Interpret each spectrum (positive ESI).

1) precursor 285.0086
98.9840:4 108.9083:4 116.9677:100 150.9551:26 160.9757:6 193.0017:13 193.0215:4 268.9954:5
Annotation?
Likely inorganic or metal-containing ion. (p = 0.80). Observed at 1581 s.

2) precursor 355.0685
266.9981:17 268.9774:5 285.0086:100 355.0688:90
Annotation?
Likely siloxane background ion. (p = 0.95). Observed at 1605 s.

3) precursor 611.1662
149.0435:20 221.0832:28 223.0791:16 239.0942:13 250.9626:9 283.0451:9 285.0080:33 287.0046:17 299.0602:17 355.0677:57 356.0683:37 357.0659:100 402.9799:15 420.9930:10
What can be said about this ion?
Likely siloxane background ion. (p = 0.95). Observed at 1605 s.

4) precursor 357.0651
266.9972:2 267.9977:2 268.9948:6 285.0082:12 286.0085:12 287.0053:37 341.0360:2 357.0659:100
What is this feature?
Formula candidates: C12H13N4O9+ 0.44. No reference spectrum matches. Observed at 1606 s.

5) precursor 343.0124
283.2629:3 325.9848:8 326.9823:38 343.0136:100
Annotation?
Likely inorganic or metal-containing ion. (p = 0.80). Observed at 1612 s.

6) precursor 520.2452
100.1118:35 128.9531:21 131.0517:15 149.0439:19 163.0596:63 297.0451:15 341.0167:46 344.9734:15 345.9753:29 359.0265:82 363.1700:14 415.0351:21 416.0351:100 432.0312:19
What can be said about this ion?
Small ions: 100.1118 C6H14N+. Formula: undetermined. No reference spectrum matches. Observed at 1629 s.

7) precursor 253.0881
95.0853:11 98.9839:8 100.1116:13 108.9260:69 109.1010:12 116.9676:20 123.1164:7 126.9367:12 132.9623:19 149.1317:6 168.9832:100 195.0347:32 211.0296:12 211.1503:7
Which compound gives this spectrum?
Small ions: 123.1164 C9H15+, 109.1010 C8H13+, 95.0853 C7H11+. Formula: undetermined. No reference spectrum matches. Observed at 1633 s.

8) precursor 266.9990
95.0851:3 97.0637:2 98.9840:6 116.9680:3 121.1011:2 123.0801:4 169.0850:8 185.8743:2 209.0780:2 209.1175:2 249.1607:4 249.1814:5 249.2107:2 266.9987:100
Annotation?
Formula: undetermined. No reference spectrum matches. Observed at 1641 s.

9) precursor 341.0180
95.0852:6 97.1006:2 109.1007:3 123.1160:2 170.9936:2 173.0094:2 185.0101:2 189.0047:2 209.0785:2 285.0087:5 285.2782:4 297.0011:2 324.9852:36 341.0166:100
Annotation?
Small ions: 123.1160 C9H15+, 109.1007 C8H13+, 95.0852 C7H11+. Formula: undetermined. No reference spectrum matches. Observed at 1642 s.

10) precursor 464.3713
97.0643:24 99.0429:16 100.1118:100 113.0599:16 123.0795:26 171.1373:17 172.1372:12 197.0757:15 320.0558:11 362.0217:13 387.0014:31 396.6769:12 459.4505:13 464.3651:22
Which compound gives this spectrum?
Fragment formulas: 171.1373 C10H19O2+, 123.0795 C8H11O+, 100.1118 C6H14N+, 97.0643 C6H9O+. Tentative composition C28H50NO4+. (p = 0.76). Observed at 1655 s.

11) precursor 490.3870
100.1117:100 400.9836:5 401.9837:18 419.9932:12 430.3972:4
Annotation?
Tentative composition C30H52NO4+. (p = 0.80). Observed at 1657 s.

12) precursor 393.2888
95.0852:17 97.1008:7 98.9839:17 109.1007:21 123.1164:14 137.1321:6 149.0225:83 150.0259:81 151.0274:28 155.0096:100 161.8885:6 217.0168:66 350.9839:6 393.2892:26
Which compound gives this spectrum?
Small ions: 123.1164 C9H15+, 109.1007 C8H13+, 95.0852 C7H11+. Formula: undetermined. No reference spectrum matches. Observed at 1664 s.

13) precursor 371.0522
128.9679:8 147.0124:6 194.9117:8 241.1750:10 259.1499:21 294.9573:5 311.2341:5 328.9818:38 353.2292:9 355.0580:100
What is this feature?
Likely metal adduct ion. This scan alone may not settle the call. (p = 0.76). Observed at 1672 s.

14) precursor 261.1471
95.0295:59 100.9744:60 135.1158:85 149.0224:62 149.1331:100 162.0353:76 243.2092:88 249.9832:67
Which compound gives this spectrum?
Tentative composition C16H21O3+. Another ion of the same compound would help confirm this. Observed at 1672 s.

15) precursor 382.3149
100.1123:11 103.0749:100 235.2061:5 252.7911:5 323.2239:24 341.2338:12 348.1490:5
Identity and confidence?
Small ions: 100.1123 C6H14N+. Formula: undetermined. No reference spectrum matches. Observed at 1674 s.

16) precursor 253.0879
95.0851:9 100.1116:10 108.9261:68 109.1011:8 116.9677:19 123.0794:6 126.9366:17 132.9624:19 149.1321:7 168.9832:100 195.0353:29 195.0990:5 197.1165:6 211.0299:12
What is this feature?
Small ions: 149.1321 C11H17+, 109.1011 C8H13+, 95.0851 C7H11+. Formula: undetermined. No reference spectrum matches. Observed at 1696 s.

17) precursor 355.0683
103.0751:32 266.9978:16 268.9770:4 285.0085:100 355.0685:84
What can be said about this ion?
Likely siloxane background ion. (p = 0.95). Observed at 1698 s.

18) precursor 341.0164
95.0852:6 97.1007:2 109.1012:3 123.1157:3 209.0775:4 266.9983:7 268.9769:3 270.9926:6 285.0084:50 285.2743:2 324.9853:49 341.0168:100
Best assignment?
Small ions: 123.1157 C9H15+, 109.1012 C8H13+, 95.0852 C7H11+. Formula: undetermined. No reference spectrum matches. Observed at 1710 s.

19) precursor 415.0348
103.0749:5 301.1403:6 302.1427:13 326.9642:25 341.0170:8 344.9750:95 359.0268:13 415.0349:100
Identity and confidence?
Likely inorganic or metal-containing ion. (p = 0.80). Observed at 1712 s.

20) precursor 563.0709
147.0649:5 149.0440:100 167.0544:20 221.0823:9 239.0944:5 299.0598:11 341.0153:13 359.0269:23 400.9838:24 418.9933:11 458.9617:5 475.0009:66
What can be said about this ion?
Likely siloxane background ion. (p = 0.95). Observed at 1729 s.

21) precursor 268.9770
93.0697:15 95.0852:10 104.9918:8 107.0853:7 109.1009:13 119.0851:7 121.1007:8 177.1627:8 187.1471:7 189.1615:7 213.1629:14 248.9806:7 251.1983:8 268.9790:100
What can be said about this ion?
Formula: undetermined. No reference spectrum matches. Observed at 1740 s.

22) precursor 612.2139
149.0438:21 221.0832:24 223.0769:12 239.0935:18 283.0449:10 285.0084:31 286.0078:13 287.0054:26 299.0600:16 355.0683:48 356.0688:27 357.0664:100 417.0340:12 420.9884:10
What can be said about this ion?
Likely siloxane background ion. (p = 0.95). Observed at 1745 s.

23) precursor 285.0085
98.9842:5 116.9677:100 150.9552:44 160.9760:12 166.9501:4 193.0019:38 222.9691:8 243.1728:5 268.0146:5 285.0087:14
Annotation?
Likely inorganic or metal-containing ion. (p = 0.80). Observed at 1748 s.

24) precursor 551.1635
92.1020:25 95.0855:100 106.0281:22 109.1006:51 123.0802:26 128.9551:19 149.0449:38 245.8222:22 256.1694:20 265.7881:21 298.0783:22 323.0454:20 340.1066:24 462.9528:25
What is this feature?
Small ions: 123.0802 C8H11O+, 109.1006 C8H13+, 95.0855 C7H11+. Formula: undetermined. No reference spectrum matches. Observed at 1748 s.

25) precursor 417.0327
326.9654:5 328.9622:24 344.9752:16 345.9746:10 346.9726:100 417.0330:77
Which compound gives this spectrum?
Likely inorganic or metal-containing ion. (p = 0.80). Observed at 1751 s.

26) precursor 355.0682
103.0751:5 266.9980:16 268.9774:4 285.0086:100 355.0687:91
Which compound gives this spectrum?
Likely siloxane background ion. (p = 0.95). Observed at 1757 s.

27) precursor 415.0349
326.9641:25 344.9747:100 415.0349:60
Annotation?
Likely inorganic or metal-containing ion. (p = 0.80). Observed at 1770 s.

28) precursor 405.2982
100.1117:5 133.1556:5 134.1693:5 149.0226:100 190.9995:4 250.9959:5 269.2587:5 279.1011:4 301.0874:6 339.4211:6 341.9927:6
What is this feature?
Tentative composition C25H41O4+. This scan alone may not settle the call. (p = 0.56). Observed at 1773 s.

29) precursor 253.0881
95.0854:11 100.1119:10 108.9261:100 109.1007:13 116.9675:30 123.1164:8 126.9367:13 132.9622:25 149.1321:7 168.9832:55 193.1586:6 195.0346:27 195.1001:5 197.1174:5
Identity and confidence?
Small ions: 123.1164 C9H15+, 109.1007 C8H13+, 95.0854 C7H11+. Formula: undetermined. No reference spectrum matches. Observed at 1792 s.

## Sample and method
Sample origin: Mus musculus
Acquired on: LTQ Orbitrap Velos Pro
Study design: Lipidomics of mouse lung after infection with wild-type or mutant H7N9 influenza virus, compared with mock inoculation. Lungs were collected at 1, 2, 4 and 7 days after infection with about 5 biological replicates per group.
Method: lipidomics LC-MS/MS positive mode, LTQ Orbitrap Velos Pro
Time: 2 days
Material: lung
Study: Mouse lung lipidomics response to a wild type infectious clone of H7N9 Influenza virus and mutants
Keywords: omics, lipidomics, H7N9
